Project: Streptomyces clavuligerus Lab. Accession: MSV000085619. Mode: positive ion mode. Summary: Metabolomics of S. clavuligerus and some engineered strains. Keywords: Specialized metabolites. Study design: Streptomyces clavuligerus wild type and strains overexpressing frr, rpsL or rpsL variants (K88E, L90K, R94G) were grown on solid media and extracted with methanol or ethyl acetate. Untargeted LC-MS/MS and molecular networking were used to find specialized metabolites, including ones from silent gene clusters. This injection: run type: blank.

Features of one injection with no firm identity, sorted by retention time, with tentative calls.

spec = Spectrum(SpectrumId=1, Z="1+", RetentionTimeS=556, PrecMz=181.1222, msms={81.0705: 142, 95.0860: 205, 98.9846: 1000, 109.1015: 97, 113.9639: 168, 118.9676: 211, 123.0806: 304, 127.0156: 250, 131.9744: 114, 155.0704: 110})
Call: Tentative composition C11H17O2+. Much of the strong signal is not assigned to this ion.

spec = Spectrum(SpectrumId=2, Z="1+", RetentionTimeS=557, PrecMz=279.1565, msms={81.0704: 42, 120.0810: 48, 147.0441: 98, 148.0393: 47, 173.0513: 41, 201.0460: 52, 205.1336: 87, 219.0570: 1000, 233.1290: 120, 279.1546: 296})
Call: Tentative composition C14H24NaO4+. A better scan would help confirm this.

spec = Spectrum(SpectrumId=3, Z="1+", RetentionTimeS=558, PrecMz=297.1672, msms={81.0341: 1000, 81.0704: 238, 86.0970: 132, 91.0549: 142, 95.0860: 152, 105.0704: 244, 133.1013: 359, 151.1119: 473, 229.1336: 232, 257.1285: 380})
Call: Fragments with one fitting formula: 133.1013 C10H13+, 105.0704 C8H9+, 95.0860 C7H11+, 91.0549 C7H7+, 86.0970 C5H12N+, 81.0704 C6H9+, 81.0341 C5H5O+.

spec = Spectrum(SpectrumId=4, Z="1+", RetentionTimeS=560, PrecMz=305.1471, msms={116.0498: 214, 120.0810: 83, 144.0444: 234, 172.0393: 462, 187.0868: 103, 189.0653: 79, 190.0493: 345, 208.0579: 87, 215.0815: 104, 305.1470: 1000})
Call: Fragments with one fitting formula: 120.0810 C8H10N+.

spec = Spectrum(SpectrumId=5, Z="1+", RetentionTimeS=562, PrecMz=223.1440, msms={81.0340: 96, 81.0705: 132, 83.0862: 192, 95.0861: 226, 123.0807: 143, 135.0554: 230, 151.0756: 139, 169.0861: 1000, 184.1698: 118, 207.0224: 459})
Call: Fragments with one fitting formula: 123.0807 C8H11O+, 95.0861 C7H11+, 83.0862 C6H11+, 81.0705 C6H9+, 81.0340 C5H5O+.

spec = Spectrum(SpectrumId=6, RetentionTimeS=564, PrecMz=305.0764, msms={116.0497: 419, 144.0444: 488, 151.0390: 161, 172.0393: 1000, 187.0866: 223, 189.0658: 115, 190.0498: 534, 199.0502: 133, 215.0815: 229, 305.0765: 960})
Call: Tentatively 2-(2-oxo-1,2-dihydroquinoline-4-carboxamido)succinic acid, O=C(O)CC(NC(=O)c1cc(O)nc2ccccc12)C(=O)O or a related isomer (C14H12N2O6, [M+H]+). Class: Carboxylic acids and derivatives. Confidence 0.51.
Possible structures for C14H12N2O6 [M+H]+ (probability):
- 2-(2-oxo-1,2-dihydroquinoline-4-carboxamido)succinic acid, O=C(O)CC(NC(=O)c1cc(O)nc2ccccc12)C(=O)O 0.25
- something else 0.75
Fragment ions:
- 305.0765 = C14H13N2O6+ precursor
- 215.0815 = C12H11N2O2+ loss of C2H2O4
- 199.0502 = C11H7N2O2+
- 190.0498 = C10H8NO3+
- 189.0658 = C10H9N2O2+
- 187.0866 = C11H11N2O+
- 172.0393 = C10H6NO2+
- 151.0390 = C8H7O3+
- 144.0444 = C9H6NO+
- 116.0497 = C8H6N+

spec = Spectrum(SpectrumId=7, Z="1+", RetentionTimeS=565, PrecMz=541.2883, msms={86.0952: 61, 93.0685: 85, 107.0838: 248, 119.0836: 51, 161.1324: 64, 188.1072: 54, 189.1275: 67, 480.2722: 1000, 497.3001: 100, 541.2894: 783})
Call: Tentatively COC1CCC=C(C)C(=O)Nc2ccc(O)c(c2)CC(C)CC(OC)C(O)C(C)C=C(C)C1OC(N)=O or a related isomer (C28H42N2O7, [M+Na]+). Confidence 0.51.
Fragment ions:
- 541.2894 = C28H42N2NaO7+ precursor
- 497.3001 = C27H42N2NaO5+ loss of CO2
- 480.2722 = C27H39NNaO5+ loss of CH3NO2
- 189.1275 = C13H17O+
- 188.1072 = C12H14NO+
- 161.1324 = C12H17+

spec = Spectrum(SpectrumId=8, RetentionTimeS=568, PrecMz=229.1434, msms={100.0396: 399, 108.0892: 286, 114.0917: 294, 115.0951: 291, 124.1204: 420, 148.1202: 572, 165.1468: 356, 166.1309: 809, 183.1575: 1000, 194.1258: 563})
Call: Composition C12H21O4+; not identified further. Another ion of the same compound would help confirm this. Much of the strong signal is not assigned to this ion.

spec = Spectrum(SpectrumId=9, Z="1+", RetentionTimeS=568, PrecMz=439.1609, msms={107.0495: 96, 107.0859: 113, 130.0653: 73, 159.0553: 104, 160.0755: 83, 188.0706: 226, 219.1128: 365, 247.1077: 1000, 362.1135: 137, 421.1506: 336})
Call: Tentatively O-thaxtomin A, CN1C(=O)C(O)(Cc2ccccc2O)N(C)C(=O)C1Cc1c[nH]c2cccc([N+](=O)[O-])c12 or a related isomer (C22H22N4O6, [M+H]+). Class: Carboxylic acids and derivatives. Confidence 0.51.
Fragment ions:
- 421.1506 = C22H21N4O5+ loss of H2O
- 362.1135 = C20H16N3O4+ loss of C2H7NO2
- 247.1077 = C13H15N2O3+
- 219.1128 = C12H15N2O2+
- 188.0706 = C11H10NO2+
- 160.0755 = C10H10NO+
- 159.0553 = C9H7N2O+
- 130.0653 = C9H8N+
- 107.0859 = C8H11+
- 107.0495 = C7H7O+

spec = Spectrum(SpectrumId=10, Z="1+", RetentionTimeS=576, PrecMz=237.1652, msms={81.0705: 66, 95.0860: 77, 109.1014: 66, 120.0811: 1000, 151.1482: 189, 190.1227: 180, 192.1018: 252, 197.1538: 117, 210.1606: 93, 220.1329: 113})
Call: Fragments with one fitting formula: 151.1482 C11H19+, 81.0705 C6H9+.

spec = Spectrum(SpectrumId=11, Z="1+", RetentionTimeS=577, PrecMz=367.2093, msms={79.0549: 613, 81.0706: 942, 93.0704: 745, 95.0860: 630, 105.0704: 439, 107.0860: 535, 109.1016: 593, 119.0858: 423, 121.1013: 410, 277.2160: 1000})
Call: Fragments with one fitting formula: 121.1013 C9H13+, 119.0858 C9H11+, 109.1016 C8H13+, 107.0860 C8H11+, 105.0704 C8H9+, 95.0860 C7H11+, 93.0704 C7H9+, 81.0706 C6H9+, 79.0549 C6H7+.

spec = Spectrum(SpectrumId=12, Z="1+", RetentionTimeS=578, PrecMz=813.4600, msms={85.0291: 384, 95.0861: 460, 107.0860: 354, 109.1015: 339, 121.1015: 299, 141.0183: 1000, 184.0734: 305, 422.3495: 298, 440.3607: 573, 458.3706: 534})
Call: Fragments with one fitting formula: 121.1015 C9H13+, 109.1015 C8H13+, 107.0860 C8H11+, 95.0861 C7H11+, 85.0291 C4H5O2+.

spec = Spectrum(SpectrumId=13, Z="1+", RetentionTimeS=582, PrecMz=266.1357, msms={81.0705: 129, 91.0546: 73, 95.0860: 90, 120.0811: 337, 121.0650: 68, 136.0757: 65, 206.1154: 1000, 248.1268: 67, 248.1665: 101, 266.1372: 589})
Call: Mass differences fit C2H4O2 to 206.1154. Fragments with one fitting formula: 95.0860 C7H11+, 81.0705 C6H9+. Candidate ion formulas, none certain: C12H21NNaO4+ (81% of fragment height).

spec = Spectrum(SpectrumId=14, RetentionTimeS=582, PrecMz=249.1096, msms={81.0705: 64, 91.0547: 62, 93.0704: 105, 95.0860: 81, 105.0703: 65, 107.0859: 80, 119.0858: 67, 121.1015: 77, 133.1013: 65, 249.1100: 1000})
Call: Likely formula C12H18O4 ([M+Na]+, ion C12H18NaO4+). Confidence 0.90.
Fragment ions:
- 249.1100 = C12H18NaO4+ precursor
- 133.1013 = C10H13+
- 121.1015 = C9H13+
- 119.0858 = C9H11+
- 107.0859 = C8H11+
- 105.0703 = C8H9+
- 95.0860 = C7H11+
- 93.0704 = C7H9+
- 91.0547 = C7H7+
- 81.0705 = C6H9+

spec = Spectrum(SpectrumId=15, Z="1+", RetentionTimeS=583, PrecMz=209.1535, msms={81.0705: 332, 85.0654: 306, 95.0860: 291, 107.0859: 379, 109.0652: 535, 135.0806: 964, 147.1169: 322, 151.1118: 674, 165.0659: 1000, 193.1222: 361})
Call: Fragments with one fitting formula: 151.1118 C10H15O+, 147.1169 C11H15+, 135.0806 C9H11O+, 109.0652 C7H9O+, 107.0859 C8H11+, 95.0860 C7H11+, 85.0654 C5H9O+, 81.0705 C6H9+.

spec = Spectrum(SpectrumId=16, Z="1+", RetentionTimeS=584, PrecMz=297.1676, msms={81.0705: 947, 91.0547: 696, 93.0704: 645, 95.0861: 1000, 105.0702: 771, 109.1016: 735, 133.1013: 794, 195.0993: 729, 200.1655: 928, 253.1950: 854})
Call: Fragments with one fitting formula: 133.1013 C10H13+, 109.1016 C8H13+, 105.0702 C8H9+, 95.0861 C7H11+, 93.0704 C7H9+, 91.0547 C7H7+, 81.0705 C6H9+.

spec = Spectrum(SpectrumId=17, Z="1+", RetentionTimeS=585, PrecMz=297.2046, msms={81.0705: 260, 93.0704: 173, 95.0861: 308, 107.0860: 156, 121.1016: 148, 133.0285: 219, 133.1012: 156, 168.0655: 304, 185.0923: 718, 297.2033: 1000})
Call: Fragments with one fitting formula: 133.1012 C10H13+, 121.1016 C9H13+, 107.0860 C8H11+, 95.0861 C7H11+, 93.0704 C7H9+, 81.0705 C6H9+.

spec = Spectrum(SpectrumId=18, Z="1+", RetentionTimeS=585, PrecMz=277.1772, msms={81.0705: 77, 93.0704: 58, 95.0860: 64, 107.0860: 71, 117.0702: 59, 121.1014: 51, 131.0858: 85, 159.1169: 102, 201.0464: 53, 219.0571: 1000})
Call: Tentative composition C15H26NaO3+. Much of the strong signal is not assigned to this ion.

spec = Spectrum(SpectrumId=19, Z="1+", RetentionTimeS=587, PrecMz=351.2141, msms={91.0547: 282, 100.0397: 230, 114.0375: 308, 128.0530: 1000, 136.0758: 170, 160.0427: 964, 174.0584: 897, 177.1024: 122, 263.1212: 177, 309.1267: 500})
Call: Tentative composition C18H32NaO5+. The call may need more than this one scan. Much of the strong signal is not assigned to this ion.

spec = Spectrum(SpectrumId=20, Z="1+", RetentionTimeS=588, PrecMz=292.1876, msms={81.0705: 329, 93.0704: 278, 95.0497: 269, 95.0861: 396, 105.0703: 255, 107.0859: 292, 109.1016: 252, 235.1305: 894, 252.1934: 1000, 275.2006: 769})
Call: Fragments with one fitting formula: 109.1016 C8H13+, 107.0859 C8H11+, 95.0861 C7H11+, 95.0497 C6H7O+, 93.0704 C7H9+, 81.0705 C6H9+.

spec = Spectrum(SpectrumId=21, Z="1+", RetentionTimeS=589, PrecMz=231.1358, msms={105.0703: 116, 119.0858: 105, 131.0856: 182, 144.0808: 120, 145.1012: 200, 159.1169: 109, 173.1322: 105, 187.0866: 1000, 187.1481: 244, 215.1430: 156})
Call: Composition C13H20NaO2+; not identified further. Another ion of the same compound would help confirm this. Much of the strong signal is not assigned to this ion.

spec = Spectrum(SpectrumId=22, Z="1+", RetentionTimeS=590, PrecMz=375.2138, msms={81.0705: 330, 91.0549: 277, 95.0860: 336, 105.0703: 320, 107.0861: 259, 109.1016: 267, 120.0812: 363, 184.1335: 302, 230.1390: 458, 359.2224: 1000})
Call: Fragments with one fitting formula: 120.0812 C8H10N+, 109.1016 C8H13+, 107.0861 C8H11+, 105.0703 C8H9+, 95.0860 C7H11+, 91.0549 C7H7+, 81.0705 C6H9+.

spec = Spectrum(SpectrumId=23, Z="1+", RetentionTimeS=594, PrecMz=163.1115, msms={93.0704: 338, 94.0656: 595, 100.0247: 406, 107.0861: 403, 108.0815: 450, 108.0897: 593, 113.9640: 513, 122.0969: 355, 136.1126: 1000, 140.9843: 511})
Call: Fragments with one fitting formula: 122.0969 C8H12N+, 108.0815 C7H10N+, 107.0861 C8H11+, 94.0656 C6H8N+, 93.0704 C7H9+.

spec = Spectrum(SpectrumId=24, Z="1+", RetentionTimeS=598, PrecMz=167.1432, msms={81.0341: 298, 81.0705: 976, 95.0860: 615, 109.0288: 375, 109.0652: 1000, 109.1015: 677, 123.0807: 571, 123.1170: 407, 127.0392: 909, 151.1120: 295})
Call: Likely formula C11H18O ([M+H]+, ion C11H19O+). Confidence 0.81.
Possible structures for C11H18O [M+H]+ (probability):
- 2-(4-methylcyclohex-3-en-1-yl)but-3-en-2-ol, C=CC(C)(O)C1CC=C(C)CC1 0.10
- 3-[(1S)-4-methylcyclohex-3-en-1-yl]but-2-en-1-ol, CC1=CCC(C(C)=CCO)CC1 0.04
- Nopol, CC1(C)C2CC=C(CCO)C1C2 0.04
- something else 0.82
Fragment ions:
- 151.1120 = C10H15O+ loss of CH4
- 123.1170 = C9H15+ loss of C2H4O
- 123.0807 = C8H11O+ loss of C3H8
- 109.1015 = C8H13+ loss of C3H6O
- 109.0652 = C7H9O+ loss of C4H10
- 95.0860 = C7H11+ loss of C4H8O
- 81.0705 = C6H9+ loss of C5H10O
- 81.0341 = C5H5O+ loss of C6H14

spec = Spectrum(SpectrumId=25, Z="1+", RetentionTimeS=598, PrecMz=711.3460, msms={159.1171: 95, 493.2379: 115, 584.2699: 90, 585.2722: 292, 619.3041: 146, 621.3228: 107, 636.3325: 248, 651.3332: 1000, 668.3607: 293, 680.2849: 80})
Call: Fragments with one fitting formula: 159.1171 C12H15+.

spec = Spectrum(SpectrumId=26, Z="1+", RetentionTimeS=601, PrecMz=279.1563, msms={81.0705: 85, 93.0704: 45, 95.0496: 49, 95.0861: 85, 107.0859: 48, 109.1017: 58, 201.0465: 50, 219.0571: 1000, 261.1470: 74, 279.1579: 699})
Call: Likely formula C14H24O4 ([M+Na]+, ion C14H24NaO4+).

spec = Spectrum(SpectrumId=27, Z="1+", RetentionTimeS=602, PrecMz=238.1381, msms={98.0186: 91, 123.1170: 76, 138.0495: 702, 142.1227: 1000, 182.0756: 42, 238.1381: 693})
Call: Fragments with one fitting formula: 123.1170 C9H15+.

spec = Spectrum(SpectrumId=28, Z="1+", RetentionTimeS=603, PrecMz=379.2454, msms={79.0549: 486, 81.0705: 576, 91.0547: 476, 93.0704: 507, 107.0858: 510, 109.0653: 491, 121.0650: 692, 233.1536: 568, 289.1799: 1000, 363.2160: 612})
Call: Tentative composition C20H36NaO5+. Another ion of the same compound would help confirm this. Confidence 0.52.
Fragment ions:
- 363.2160 = C19H32NaO5+ loss of CH4
- 121.0650 = C8H9O+
- 109.0653 = C7H9O+
- 107.0858 = C8H11+
- 93.0704 = C7H9+
- 91.0547 = C7H7+
- 81.0705 = C6H9+
- 79.0549 = C6H7+

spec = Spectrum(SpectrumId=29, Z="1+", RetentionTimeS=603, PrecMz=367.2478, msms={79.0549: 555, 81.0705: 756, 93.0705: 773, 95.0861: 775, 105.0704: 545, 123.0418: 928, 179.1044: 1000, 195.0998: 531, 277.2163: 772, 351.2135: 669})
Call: Fragments with one fitting formula: 105.0704 C8H9+, 95.0861 C7H11+, 93.0705 C7H9+, 81.0705 C6H9+, 79.0549 C6H7+.

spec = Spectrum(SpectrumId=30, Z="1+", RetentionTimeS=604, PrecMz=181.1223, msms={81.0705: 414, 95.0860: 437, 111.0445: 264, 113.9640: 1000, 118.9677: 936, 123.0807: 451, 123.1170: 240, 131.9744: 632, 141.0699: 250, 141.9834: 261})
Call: Composition C11H17O2+; not identified further. Much of the strong signal is not assigned to this ion.
